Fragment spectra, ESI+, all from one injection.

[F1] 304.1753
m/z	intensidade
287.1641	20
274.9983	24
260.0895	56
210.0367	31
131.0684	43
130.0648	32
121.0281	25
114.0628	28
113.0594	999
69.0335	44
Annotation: Tentatively C=C(C)C(=O)OCCOCCOCCOC(=O)C(=C)C or a related isomer (C14H22O6, [M+NH4]+). (p = 0.52). Retention time: 123 s.
Peak formulas, by exact mass: 113.0594 C6H9O2+; 69.0335 C4H5O+
Candidates for C14H22O6 [M+NH4]+, with the chance of each: C=C(C)C(=O)OCCOCCOCCOC(=O)C(=C)C (0.43); something else (0.57)

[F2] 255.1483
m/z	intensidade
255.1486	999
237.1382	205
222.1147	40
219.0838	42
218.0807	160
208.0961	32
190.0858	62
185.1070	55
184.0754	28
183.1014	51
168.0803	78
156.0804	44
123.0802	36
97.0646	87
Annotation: Likely formula C16H18N2O ([M+H]+, ion C16H19N2O+). (p = 0.78). Retention time: 120 s.
Peak formulas, by exact mass: 255.1486 C16H19N2O+ (precursor); 237.1382 C16H17N2+; 222.1147 C15H14N2+•; 185.1070 C12H13N2+; 184.0754 C12H10NO+; 168.0803 C12H10N+; 156.0804 C11H10N+; 123.0802 C8H11O+; 97.0646 C6H9O+
Candidates for C16H18N2O [M+H]+, with the chance of each: Epoxyagroclavine, CN1CC2(C)OC2C2c3cccc4[nH]cc(c34)CC21 (0.13); Setoclavine, CN1CC(C)(O)C=C2c3cccc4[nH]cc(c34)CC21 (0.03); something else (0.84)

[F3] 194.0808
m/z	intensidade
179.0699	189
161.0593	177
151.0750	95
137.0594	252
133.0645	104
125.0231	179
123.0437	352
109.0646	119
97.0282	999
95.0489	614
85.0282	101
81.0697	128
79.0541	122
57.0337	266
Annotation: Tentative composition C10H12NO3+. A better scan would help confirm this. (p = 0.89). Retention time: 128 s.
Peak formulas, by exact mass: 151.0750 C9H11O2+; 137.0594 C8H9O2+; 133.0645 C9H9O+; 125.0231 C6H5O3+; 123.0437 C7H7O2+; 109.0646 C7H9O+; 97.0282 C5H5O2+; 95.0489 C6H7O+; 85.0282 C4H5O2+; 81.0697 C6H9+; 79.0541 C6H7+; 57.0337 C3H5O+

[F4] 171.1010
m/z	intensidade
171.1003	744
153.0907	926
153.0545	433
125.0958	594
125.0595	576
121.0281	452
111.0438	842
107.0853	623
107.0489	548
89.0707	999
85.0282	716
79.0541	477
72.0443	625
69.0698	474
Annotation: Losses from the precursor: H2O to 153.0907, CH2O2 to 125.0958, C2H6O to 125.0595, CH2O2 + H2O to 107.0853. Small ions: 125.0958 C8H13O+, 125.0595 C7H9O2+, 111.0438 C6H7O2+, 107.0853 C8H11+, 85.0282 C4H5O2+, 79.0541 C6H7+, 69.0698 C5H9+. No formula scored well. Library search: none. Retention time: 135 s.

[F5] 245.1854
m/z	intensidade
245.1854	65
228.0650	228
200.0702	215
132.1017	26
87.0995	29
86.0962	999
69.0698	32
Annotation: Tentatively H-Leu-Ile-OH, CCC(C)C(NC(=O)C(N)CC(C)C)C(=O)O or a related isomer (C12H24N2O3, [M+H]+). Likely class: Carboxylic acids and derivatives. (p = 0.50). Retention time: 140 s.
Peak formulas, by exact mass: 245.1854 C12H25N2O3+ (precursor); 86.0962 C5H12N+
Candidates for C12H24N2O3 [M+H]+, with the chance of each: Isoleucylisoleucine, CCC(C)C(N)C(=O)NC(C(=O)O)C(C)CC (0.06); Leucylleucine, CC(C)CC(N)C(=O)NC(CC(C)C)C(=O)O (0.05); H-Leu-Ile-OH, CCC(C)C(NC(=O)C(N)CC(C)C)C(=O)O (0.05); H-Ile-Leu-OH, CCC(C)C(N)C(=O)NC(CC(C)C)C(=O)O (0.04); something else (0.80)

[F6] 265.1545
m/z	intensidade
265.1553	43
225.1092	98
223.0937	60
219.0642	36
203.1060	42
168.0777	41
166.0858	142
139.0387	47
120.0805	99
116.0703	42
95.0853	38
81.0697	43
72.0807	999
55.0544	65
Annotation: Tentatively Valylphenylalanine, CC(C)C(N)C(=O)NC(Cc1ccccc1)C(=O)O or a related isomer (C14H20N2O3, [M+H]+). Likely class: Carboxylic acids and derivatives. (p = 0.56). Retention time: 122 s.
Peak formulas, by exact mass: 265.1553 C14H21N2O3+ (precursor); 203.1060 C13H15O2+; 166.0858 C9H12NO2+; 139.0387 C7H7O3+; 120.0805 C8H10N+; 116.0703 C5H10NO2+; 81.0697 C6H9+; 72.0807 C4H10N+; 55.0544 C4H7+
Candidates for C14H20N2O3 [M+H]+, with the chance of each: Valylphenylalanine, CC(C)C(N)C(=O)NC(Cc1ccccc1)C(=O)O (0.56); something else (0.44)

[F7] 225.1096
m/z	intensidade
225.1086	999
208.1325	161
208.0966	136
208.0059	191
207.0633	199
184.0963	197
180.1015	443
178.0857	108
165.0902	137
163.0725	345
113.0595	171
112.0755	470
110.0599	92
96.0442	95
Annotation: Small ions: 113.0595 C6H9O2+. No formula scored well. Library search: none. Retention time: 137 s.

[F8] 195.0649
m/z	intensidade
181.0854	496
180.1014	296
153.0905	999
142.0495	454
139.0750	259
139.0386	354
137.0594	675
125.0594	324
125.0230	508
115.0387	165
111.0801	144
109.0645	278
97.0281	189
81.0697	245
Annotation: Likely formula C10H10O4 ([M+H]+, ion C10H11O4+). (p = 0.80). Retention time: 121 s.
Peak formulas, by exact mass: 139.0750 C8H11O2+; 139.0386 C7H7O3+; 137.0594 C8H9O2+; 125.0594 C7H9O2+; 125.0230 C6H5O3+; 115.0387 C5H7O3+; 111.0801 C7H11O+; 109.0645 C7H9O+; 97.0281 C5H5O2+; 81.0697 C6H9+

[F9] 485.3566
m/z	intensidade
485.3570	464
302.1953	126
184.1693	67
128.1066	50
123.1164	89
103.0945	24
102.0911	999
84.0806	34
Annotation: Likely CC1(C)CC(OC(=O)CCC(=O)OC2CC(C)(C)N(CCO)C(C)(C)C2)CC(C)(C)N1CCO (C26H48N2O6, [M+H]+). Likely class: Piperidines. (p = 0.72). Retention time: 130 s.
Peak formulas, by exact mass: 485.3570 C26H49N2O6+ (precursor); 302.1953 C15H28NO5+ (*OC(=O)CCC(=O)OC1CC(C)(C)N(CCO)C(C)(C)C1); 184.1693 C11H22NO+ (*C1CC(C)(C)N(CCO)C(C)(C)C1); 128.1066 C7H14NO+; 123.1164 C9H15+; 102.0911 C5H12NO+
Candidates for C26H48N2O6 [M+H]+, with the chance of each: CC1(C)CC(OC(=O)CCC(=O)OC2CC(C)(C)N(CCO)C(C)(C)C2)CC(C)(C)N1CCO (0.72); CCON1C(C)(C)CC(OC(=O)CCC(=O)OC2CC(C)(C)N(OCC)C(C)(C)C2)CC1(C)C (0.04); something else (0.24)

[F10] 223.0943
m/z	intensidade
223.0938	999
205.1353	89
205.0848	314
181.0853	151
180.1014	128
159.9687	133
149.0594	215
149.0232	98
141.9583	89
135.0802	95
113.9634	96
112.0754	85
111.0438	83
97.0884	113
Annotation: Tentative composition C10H16NaO4+. A better scan would help confirm this. Retention time: 126 s.

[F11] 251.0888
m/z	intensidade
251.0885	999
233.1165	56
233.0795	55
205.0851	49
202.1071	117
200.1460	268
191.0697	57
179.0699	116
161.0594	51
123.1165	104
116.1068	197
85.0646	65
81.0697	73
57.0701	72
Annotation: Tentative composition C11H16NaO5+. A better scan would help confirm this. Retention time: 126 s.

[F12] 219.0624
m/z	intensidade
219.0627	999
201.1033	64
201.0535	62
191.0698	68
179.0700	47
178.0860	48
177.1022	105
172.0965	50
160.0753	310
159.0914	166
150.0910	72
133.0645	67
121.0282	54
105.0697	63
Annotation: Tentative composition C10H12NaO4+. Retention time: 126 s.

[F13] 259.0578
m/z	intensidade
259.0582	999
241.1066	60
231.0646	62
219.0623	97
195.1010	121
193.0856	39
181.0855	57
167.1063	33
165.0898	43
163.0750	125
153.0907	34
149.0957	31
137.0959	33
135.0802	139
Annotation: Small ions: 135.0802 C9H11O+. No formula scored well. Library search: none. Retention time: 128 s.

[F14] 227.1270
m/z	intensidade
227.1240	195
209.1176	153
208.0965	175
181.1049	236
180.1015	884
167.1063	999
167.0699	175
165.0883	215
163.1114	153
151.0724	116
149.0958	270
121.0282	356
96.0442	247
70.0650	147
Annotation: Losses from the precursor: H2O to 209.1176, C2H4O2 to 167.1063, CH2O2 + H2O to 163.1114. Small ions: 163.1114 C11H15O+, 149.0958 C10H13O+, 70.0650 C4H8N+. No formula scored well. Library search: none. Retention time: 127 s.

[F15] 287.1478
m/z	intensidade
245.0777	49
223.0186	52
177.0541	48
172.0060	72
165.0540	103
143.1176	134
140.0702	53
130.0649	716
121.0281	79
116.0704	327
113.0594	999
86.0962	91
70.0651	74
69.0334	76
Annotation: Tentative composition C14H23O6+. Much of the strong signal is not assigned to this ion. Retention time: 130 s.

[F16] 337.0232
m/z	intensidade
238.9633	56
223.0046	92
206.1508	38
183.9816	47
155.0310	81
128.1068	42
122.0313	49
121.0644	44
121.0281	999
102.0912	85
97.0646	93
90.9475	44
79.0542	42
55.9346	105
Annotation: Small ions: 102.0912 C5H12NO+, 97.0646 C6H9O+. Candidate ion formulas, none certain: C12H9N4O6S+ (score 0.13, explains 60%). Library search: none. Retention time: 138 s.

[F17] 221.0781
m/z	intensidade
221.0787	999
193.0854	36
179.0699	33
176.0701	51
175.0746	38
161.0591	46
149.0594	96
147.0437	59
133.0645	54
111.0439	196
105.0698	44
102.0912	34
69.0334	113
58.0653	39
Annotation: Composition C10H14NaO4+; not identified further. A better scan would help confirm this. (p = 0.95). Retention time: 137 s.
Peak formulas, by exact mass: 221.0787 C10H14NaO4+ (precursor); 179.0699 C10H11O3+; 161.0591 C10H9O2+; 149.0594 C9H9O2+; 147.0437 C9H7O2+; 133.0645 C9H9O+; 111.0439 C6H7O2+; 105.0698 C8H9+; 69.0334 C4H5O+

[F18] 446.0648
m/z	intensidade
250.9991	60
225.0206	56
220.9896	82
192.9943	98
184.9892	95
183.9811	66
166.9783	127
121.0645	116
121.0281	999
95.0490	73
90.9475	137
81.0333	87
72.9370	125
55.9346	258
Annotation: Small ions: 121.0645 C8H9O+, 95.0490 C6H7O+, 81.0333 C5H5O+. Candidate ion formulas, none certain: C19H16N3O8S+ (score 0.08, explains 74%). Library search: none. Retention time: 124 s.

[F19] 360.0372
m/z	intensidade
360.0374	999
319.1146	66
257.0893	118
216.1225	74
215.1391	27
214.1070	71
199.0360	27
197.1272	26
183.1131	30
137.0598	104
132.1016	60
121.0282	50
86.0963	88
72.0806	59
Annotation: Small ions: 137.0598 C8H9O2+, 132.1016 C6H14NO2+, 86.0963 C5H12N+, 72.0806 C4H10N+. No formula scored well. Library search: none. Retention time: 125 s.

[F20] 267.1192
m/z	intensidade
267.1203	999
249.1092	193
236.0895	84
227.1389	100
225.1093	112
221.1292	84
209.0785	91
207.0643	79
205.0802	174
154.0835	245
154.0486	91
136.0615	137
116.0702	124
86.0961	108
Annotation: Losses from the precursor: H2O to 249.1092, C2H2O to 225.1093. Small ions: 136.0615 C5H6N5+, 116.0702 C5H10NO2+. No formula scored well. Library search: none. Retention time: 136 s.

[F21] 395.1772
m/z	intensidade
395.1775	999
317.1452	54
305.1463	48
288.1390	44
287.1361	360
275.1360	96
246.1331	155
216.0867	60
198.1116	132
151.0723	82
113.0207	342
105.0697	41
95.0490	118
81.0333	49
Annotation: Tentative composition C17H28N2NaO7+. (p = 0.68). Retention time: 135 s.
Peak formulas, by exact mass: 395.1775 C17H28N2NaO7+ (precursor); 317.1452 C14H23NO7+•; 305.1463 C14H22N2NaO4+; 287.1361 C14H20N2NaO3+; 275.1360 C13H20N2NaO3+; 246.1331 C11H20NO5+; 216.0867 C9H14NO5+; 198.1116 C10H16NO3+; 151.0723 C7H12NaO2+; 113.0207 C3H6NaO3+; 105.0697 C8H9+; 95.0490 C6H7O+; 81.0333 C5H5O+

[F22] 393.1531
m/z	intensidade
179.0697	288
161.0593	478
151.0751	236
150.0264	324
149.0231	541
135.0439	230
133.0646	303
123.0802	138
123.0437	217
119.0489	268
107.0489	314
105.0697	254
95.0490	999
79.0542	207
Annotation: Tentative composition C20H25O8+. (p = 0.81). Retention time: 136 s.
Peak formulas, by exact mass: 179.0697 C10H11O3+; 161.0593 C10H9O2+; 151.0751 C9H11O2+; 149.0231 C8H5O3+; 135.0439 C8H7O2+; 133.0646 C9H9O+; 123.0802 C8H11O+; 123.0437 C7H7O2+; 119.0489 C8H7O+; 107.0489 C7H7O+; 105.0697 C8H9+; 95.0490 C6H7O+; 79.0542 C6H7+
Candidates, with the chance of each: Vermiculine, CC(=O)CC1CCC(=O)C=CC(=O)OC(CC(C)=O)CCC(=O)C=CC(=O)O1 as [M+H]+ (0.19); Diplopyrone, CC(O)C1C=CC2OC(=O)C=CC2O1 as [2M+H]+ (0.10); Diplobifuranylone D, CC(O)C1C=CC(C2C=CC(=O)O2)O1 as [2M+H]+ (0.03); something else (0.68)

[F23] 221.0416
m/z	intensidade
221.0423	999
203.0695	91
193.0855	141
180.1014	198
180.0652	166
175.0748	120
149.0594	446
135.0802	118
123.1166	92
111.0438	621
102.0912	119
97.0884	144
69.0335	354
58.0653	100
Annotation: Tentative composition C9H10NaO5+. A better scan would help confirm this. Retention time: 120 s.

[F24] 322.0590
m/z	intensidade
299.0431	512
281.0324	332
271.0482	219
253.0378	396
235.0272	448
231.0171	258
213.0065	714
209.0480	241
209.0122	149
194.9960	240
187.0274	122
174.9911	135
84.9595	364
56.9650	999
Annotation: Probably not a sample metabolite as such: calcium adduct ion, CaC13H16NO6+. (p = 0.72). Retention time: 124 s.

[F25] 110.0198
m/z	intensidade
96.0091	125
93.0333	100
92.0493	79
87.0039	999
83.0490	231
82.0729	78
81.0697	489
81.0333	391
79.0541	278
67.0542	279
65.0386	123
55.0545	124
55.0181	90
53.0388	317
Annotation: Small ions: 65.0386 C5H5+, 55.0181 C3H3O+. No formula scored well. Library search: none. Retention time: 132 s.

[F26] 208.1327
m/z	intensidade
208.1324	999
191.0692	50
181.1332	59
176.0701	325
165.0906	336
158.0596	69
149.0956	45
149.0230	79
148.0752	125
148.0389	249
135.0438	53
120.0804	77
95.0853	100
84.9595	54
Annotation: Tentative composition C12H18NO2+. Retention time: 138 s.

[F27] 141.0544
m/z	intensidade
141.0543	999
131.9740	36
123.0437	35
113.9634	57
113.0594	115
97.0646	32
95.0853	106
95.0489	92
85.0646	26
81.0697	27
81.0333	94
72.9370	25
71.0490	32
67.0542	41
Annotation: Tentative composition C7H9O3+. (p = 0.90). Retention time: 132 s.
Peak formulas, by exact mass: 141.0543 C7H9O3+ (precursor); 123.0437 C7H7O2+; 113.0594 C6H9O2+; 97.0646 C6H9O+; 95.0489 C6H7O+; 85.0646 C5H9O+; 81.0333 C5H5O+; 71.0490 C4H7O+; 67.0542 C5H7+

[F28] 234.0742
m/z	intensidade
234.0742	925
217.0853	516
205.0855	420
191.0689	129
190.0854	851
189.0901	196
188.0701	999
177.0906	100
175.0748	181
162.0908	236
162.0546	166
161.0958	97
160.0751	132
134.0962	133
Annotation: Tentative composition C10H13NNaO4+. The call may need more than this one scan. Retention time: 129 s.

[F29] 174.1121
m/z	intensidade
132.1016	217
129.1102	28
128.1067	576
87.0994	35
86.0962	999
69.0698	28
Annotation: Tentatively N-acetyl-l-leucine, CC(=O)NC(CC(C)C)C(=O)O or a related isomer (C8H15NO3, [M+H]+). Likely class: Carboxylic acids and derivatives. (p = 0.64). Retention time: 138 s.
Peak formulas, by exact mass: 132.1016 C6H14NO2+; 128.1067 C7H14NO+; 86.0962 C5H12N+
Candidates for C8H15NO3 [M+H]+, with the chance of each: N-acetyl-l-leucine, CC(=O)NC(CC(C)C)C(=O)O (0.64); N-Acetyl-allo-isoleucine, CCC(C)C(NC(C)=O)C(=O)O (0.06); N-acetyl-d-norleucine, CCCCC(NC(C)=O)C(=O)O (0.06); something else (0.24)

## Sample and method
Instrument: Q Exactive
Run type: pooled QC
Method: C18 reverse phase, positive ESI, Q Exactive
Data set: Chemical and Genetic Fungal Diversity
